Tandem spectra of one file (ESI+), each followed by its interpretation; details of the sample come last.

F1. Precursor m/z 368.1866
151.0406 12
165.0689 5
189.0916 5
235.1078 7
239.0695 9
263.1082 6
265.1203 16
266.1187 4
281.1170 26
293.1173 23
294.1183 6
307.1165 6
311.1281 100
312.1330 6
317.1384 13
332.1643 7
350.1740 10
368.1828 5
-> Assigned ions: 350.1740 C22H24NO3+, 311.1281 C19H19O4+, 293.1173 C19H17O3+, 281.1170 C18H17O3+, 265.1203 C18H17O2+, 151.0406 C8H7O3+. Tentative composition C22H26NO4+. Estimated probability 0.80. It comes off at 159 s.

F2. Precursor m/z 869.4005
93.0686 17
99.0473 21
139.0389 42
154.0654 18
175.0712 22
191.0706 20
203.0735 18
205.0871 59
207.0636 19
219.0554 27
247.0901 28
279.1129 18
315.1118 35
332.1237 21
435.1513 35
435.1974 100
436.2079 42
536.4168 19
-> Tentative composition C46H61O16+. This ion alone may not settle the call. Estimated probability 0.59. It comes off at 170 s.

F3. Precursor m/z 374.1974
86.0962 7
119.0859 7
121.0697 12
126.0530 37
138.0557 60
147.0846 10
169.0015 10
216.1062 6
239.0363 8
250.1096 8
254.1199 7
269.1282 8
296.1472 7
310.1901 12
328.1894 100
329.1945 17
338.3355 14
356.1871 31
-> Main product ions: 328.1894 C20H26NO3+, 138.0557 C7H8NO2+. Tentative composition C21H28NO5+. Estimated probability 0.55. It comes off at 172 s.

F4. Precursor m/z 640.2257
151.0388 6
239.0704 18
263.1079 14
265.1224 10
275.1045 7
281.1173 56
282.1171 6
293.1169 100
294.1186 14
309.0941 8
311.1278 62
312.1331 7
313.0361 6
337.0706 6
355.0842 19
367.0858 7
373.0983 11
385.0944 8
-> Fragments: 311.1278 C19H19O4+, 293.1169 C19H17O3+. Tentative composition C29H38NO15+. Estimated probability 0.55. It comes off at 183 s.

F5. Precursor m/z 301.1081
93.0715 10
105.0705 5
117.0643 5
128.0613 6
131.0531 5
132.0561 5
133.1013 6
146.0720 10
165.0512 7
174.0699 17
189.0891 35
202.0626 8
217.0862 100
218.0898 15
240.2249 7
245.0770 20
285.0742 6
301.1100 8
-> Peaks explained: 217.0862 C13H13O3+, 189.0891 C12H13O2+, 93.0715 C7H9+. Tentatively Cc1cc(O)c(C)c2c1Oc1c(C)c(O)cc(C)c1C(=O)O2 (C17H16O5, [M+H]+). Estimated probability 0.63. It comes off at 187 s.
Structure candidates for C17H16O5 [M+H]+, most likely first: Cc1cc(O)c(C)c2c1Oc1c(C)c(O)cc(C)c1C(=O)O2 (0.63) | none of these (0.37)

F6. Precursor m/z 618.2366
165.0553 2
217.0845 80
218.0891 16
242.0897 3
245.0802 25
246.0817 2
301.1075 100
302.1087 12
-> Tentatively Cc1cc(O)c(C)c2c1Oc1c(C)c(O)cc(C)c1C(=O)O2 (C17H16O5, [2M+NH4]+). This ion alone may not settle the call. Estimated probability 0.56. It comes off at 187 s.

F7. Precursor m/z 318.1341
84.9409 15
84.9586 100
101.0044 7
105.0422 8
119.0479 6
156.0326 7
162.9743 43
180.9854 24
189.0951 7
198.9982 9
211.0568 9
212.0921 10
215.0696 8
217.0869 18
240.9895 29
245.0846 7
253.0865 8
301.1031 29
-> Tentative composition C17H20NO5+. A better scan would help confirm this. Some main peaks are unassigned, so the spectrum may be mixed. It comes off at 188 s.

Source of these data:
MS platform: Maxis II HD Bruker q-TOF
This injection: run type: standard; material: 3-(7-methyloctyl)-3,6-dihydro-1H-furo[3,4-c]furan-4-one
Dataset: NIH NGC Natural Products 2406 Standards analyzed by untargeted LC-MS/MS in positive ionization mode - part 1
Keywords: Natural Products, NIH, Standards, Spectral libraries, Pure compounds
